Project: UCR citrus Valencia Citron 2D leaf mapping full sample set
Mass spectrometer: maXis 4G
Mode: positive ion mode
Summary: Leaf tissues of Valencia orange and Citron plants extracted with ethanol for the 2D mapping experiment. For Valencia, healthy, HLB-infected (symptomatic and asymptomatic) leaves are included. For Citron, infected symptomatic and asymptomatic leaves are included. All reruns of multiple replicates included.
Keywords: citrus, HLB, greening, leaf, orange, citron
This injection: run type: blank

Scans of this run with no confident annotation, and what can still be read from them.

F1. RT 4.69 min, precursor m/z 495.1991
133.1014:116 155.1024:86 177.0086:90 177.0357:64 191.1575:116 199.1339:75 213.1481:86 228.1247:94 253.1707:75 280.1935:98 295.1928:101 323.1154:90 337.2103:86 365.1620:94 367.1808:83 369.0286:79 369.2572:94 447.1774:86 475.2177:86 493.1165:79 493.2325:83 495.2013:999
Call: Best ion formula, uncertain: C26H32NaO8+. Another ion of the same compound would help confirm this.

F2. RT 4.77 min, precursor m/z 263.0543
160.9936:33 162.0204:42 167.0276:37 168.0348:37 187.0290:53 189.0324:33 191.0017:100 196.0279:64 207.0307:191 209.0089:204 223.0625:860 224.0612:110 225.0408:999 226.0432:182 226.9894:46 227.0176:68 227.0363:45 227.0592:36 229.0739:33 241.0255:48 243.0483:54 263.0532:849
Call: Reads as siloxane background ion. Confidence 0.95.

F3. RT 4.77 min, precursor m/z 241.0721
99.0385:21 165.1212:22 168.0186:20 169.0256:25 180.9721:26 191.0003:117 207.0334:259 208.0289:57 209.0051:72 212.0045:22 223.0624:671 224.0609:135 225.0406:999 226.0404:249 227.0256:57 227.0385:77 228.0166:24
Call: Reads as siloxane background ion. Confidence 0.95.

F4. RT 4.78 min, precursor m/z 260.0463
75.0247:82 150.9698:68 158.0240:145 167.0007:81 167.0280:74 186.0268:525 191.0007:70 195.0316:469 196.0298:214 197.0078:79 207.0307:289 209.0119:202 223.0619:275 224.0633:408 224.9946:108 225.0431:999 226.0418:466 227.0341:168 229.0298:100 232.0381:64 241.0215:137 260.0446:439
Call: Best ion formula, uncertain: C12H10N3O2S+. This scan alone may not settle the call. Much of the strong signal is not assigned to this ion.

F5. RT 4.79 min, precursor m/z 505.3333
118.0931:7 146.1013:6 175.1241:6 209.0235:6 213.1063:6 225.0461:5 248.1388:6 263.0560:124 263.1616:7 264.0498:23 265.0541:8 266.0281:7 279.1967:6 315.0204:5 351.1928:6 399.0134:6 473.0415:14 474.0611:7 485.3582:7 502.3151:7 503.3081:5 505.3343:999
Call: Best ion formula, uncertain: C24H50NaO9+. Another ion of the same compound would help confirm this.

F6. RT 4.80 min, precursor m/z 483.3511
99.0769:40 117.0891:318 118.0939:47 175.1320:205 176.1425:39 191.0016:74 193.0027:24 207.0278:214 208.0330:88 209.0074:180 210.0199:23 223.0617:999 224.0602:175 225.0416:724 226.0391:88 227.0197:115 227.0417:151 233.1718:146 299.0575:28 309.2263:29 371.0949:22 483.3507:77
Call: Reads as siloxane background ion. Confidence 0.95.

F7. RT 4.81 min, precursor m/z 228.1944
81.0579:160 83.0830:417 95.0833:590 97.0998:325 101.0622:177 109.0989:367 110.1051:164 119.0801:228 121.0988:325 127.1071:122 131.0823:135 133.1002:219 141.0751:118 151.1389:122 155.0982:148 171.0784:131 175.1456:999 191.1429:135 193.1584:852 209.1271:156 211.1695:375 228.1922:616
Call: Low-mass fragments fit 97.0998 C7H13+.

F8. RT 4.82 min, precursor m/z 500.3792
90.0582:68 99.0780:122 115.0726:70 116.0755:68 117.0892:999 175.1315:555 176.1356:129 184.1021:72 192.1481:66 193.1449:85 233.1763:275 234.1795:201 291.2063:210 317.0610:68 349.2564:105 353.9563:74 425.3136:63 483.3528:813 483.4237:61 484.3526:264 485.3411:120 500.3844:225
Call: Best ion formula, uncertain: C24H54NO9+.

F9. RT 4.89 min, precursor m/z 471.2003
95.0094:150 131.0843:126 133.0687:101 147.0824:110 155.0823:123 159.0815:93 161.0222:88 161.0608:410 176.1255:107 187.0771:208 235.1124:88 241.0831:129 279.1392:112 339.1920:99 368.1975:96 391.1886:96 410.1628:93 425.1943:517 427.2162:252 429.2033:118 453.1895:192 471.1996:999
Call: [M+H]+ of C26H30O8; best candidate, uncertain: Limonin, CC1(C)OC2CC(=O)OCC23C1CC(=O)C1(C)C3CCC2(C)C(c3ccoc3)OC(=O)C3OC321.

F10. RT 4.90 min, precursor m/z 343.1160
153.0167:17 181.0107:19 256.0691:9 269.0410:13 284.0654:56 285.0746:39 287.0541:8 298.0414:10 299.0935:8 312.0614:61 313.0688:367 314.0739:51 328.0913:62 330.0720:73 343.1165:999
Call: [M+H]+ of C19H18O6; probably 6-Demethoxytangeretin, COc1ccc(-c2cc(=O)c3c(OC)cc(OC)c(OC)c3o2)cc1 or a near isomer. Likely class: Flavonoids. Confidence 0.87.
Peak formulas, by exact mass: m/z 343.1165 C19H19O6+ (precursor); m/z 313.0688 C17H13O6+; m/z 285.0746 C16H13O5+; m/z 153.0167 C7H5O4+
Possible structures for C19H18O6 [M+H]+ (probability): 6-Demethoxytangeretin, COc1ccc(-c2cc(=O)c3c(OC)cc(OC)c(OC)c3o2)cc1 0.24; Scutellarein tetramethyl ether, COc1ccc(-c2cc(=O)c3c(OC)c(OC)c(OC)cc3o2)cc1 0.11; COc1ccc(-c2coc3c(OC)c(OC)cc(OC)c3c2=O)cc1 0.04; not listed 0.61

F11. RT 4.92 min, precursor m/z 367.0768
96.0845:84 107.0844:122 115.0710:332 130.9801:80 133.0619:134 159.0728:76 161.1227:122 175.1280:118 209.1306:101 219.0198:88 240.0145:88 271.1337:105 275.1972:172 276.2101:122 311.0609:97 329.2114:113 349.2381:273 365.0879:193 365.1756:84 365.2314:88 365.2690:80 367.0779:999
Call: Best ion formula, uncertain: C18H16NaO7+. This scan alone may not settle the call. Much of the strong signal is not assigned to this ion.

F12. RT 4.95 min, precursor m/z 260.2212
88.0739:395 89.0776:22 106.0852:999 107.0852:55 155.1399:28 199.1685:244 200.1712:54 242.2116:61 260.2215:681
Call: Ion C14H30NO3+, likely [M+H]+ of C14H29NO3; structure open. This scan alone may not settle the call. Confidence 0.74.
Peak formulas, by exact mass: m/z 260.2215 C14H30NO3+ (precursor); m/z 242.2116 C14H28NO2+; m/z 199.1685 C12H23O2+; m/z 107.0852 C8H11+; m/z 106.0852 C4H12NO2+
Possible structures for C14H29NO3 [M+H]+ (probability): N,N-bis(2-hydroxyethyl)decanamide, CCCCCCCCCC(=O)N(CCO)CCO 0.31; not listed 0.69

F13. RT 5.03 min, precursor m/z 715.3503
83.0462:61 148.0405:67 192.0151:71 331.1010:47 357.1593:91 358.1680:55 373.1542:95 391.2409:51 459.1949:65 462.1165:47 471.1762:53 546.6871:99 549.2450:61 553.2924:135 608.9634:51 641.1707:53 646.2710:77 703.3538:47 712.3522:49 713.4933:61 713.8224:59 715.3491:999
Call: Precursor loses C6H10O5 to 553.2924, C12H20O10 to 391.2409.

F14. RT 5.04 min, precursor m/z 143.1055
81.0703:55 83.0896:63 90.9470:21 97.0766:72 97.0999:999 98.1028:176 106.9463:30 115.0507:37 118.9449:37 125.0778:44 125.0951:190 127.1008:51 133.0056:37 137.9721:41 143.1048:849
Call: Ion C8H15O2+, likely [M+H]+ of C8H14O2; structure open. Likely class: Lactones. This scan alone may not settle the call. Confidence 0.83.
Peak formulas, by exact mass: m/z 143.1048 C8H15O2+ (precursor); m/z 125.0951 C8H13O+; m/z 97.0999 C7H13+; m/z 81.0703 C6H9+
Possible structures for C8H14O2 [M+H]+ (probability): CCCC1CCCC(=O)O1 0.31; gamma-Octanolactone, CCCCC1CCC(=O)O1 0.10; not listed 0.59

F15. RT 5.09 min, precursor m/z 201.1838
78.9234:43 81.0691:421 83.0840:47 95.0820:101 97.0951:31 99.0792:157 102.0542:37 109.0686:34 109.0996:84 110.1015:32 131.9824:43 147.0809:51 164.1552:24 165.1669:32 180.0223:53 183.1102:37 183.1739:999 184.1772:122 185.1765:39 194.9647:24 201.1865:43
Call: Ion C12H25O2+, likely [M+H]+ of C12H24O2; structure open. Confidence 0.70.
Peak formulas, by exact mass: m/z 201.1865 C12H25O2+ (precursor); m/z 183.1739 C12H23O+; m/z 109.0996 C8H13+; m/z 99.0792 C6H11O+; m/z 83.0840 C6H11+; m/z 81.0691 C6H9+

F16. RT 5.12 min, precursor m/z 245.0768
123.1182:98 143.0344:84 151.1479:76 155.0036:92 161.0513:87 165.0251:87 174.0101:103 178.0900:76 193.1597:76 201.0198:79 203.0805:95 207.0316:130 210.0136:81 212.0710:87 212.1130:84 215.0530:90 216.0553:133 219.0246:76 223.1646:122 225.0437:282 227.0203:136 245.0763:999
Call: Best ion formula, uncertain: C12H14NaO4+. This scan alone may not settle the call.

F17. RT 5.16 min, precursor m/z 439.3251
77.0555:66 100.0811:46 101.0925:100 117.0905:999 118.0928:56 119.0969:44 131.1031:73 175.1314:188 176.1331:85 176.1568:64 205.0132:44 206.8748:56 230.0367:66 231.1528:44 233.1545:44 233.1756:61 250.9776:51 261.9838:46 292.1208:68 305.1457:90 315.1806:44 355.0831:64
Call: Candidate ion formulas, none certain: C22H47O8+ 0.10.

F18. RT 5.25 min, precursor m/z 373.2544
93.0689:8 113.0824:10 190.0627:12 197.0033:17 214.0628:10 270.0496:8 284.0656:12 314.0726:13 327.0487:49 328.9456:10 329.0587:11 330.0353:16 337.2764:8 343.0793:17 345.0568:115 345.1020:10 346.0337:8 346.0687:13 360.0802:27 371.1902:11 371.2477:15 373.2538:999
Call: Best ion formula, uncertain: C18H38NaO6+. Another ion of the same compound would help confirm this.

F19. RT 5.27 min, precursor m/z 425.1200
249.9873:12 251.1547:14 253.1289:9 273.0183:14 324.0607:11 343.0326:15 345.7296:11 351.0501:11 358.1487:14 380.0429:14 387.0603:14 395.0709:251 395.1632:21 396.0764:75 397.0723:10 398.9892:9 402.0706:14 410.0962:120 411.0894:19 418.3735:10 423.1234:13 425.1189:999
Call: Ion C21H22NaO8+, likely [M+Na]+ of C21H22O8; structure open. Likely class: Flavonoids. This scan alone may not settle the call. Confidence 0.81.
Peak formulas, by exact mass: m/z 425.1189 C21H22NaO8+ (precursor); m/z 395.0709 C19H16NaO8+

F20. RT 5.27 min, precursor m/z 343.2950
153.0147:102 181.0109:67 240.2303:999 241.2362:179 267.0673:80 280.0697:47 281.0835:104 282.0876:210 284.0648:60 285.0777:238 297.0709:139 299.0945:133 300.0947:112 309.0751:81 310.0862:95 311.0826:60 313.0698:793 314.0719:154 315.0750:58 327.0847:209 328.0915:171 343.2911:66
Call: Ion formula C19H39N2O3+; adduct and structure open. This scan alone may not settle the call.

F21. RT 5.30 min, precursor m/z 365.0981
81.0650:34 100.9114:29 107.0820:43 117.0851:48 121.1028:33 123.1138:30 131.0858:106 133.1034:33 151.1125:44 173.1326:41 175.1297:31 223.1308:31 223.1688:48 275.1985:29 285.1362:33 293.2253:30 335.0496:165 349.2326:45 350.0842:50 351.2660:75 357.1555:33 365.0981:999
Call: Best ion formula, uncertain: C19H18NaO6+.

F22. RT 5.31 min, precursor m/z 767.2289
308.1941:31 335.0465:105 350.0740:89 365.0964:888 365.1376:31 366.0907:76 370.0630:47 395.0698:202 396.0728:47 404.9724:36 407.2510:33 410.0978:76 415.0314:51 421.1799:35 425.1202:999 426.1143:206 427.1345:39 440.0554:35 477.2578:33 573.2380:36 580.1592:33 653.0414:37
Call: Ion formula C40H40NaO14+; adduct and structure open. This scan alone may not settle the call. Confidence 0.94.
Peak formulas, by exact mass: m/z 415.0314 C19H11O11+
Possible structures for C20H20O7 [2M+Na]+ (probability): Tangeritin, COc1ccc(-c2cc(=O)c3c(OC)c(OC)c(OC)c(OC)c3o2)cc1 0.14; not listed 0.86
